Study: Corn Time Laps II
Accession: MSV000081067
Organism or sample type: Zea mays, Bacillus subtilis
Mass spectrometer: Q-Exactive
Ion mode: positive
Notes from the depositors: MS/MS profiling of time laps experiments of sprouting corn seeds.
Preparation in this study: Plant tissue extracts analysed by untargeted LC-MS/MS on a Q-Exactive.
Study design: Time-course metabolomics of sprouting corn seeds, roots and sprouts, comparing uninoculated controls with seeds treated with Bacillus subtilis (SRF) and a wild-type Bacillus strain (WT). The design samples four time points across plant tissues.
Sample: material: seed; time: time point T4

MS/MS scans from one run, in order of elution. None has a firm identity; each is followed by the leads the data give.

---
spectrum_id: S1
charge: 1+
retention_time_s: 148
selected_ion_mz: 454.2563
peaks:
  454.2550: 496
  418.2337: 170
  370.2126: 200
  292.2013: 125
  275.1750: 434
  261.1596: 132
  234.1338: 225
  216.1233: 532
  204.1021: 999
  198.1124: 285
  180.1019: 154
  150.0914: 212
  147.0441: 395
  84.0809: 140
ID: Mass differences fit 2 H2O to 418.2337. Ranked ion formulas (unconfirmed): C18H42NNaO8P+, score 0.69; C22H36N3O7+, score 0.14. Under C18H42NNaO8P+: peaks explained: 275.1750 C12H29NaO3P+, 261.1596 C11H27NaO3P+, 234.1338 C10H20NO5+, 216.1233 C10H18NO4+, 204.1021 C12H14NO2+, 198.1124 C10H16NO3+, 180.1019 C10H14NO2+, 150.0914 C9H12NO+, 147.0441 C9H7O2+, 84.0809 C5H10N+. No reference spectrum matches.

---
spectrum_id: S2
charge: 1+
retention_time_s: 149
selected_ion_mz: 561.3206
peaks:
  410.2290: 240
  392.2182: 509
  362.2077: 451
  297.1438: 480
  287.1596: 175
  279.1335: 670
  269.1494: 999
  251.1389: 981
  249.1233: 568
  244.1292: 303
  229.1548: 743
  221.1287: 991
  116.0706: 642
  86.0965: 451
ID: Fragments with one fitting formula: 116.0706 C5H10NO2+, 86.0965 C5H12N+. Possible markers: 86.0965 (leucine or isoleucine immonium). Formula: undetermined. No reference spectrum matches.

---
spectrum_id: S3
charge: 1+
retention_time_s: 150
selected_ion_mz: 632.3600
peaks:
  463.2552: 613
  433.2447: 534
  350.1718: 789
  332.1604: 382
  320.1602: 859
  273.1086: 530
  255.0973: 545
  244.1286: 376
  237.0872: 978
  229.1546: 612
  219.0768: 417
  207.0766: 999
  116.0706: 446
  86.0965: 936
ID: Fragments with one fitting formula: 116.0706 C5H10NO2+, 86.0965 C5H12N+. Possible markers: 86.0965 (leucine or isoleucine immonium). Formula: undetermined. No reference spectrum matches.
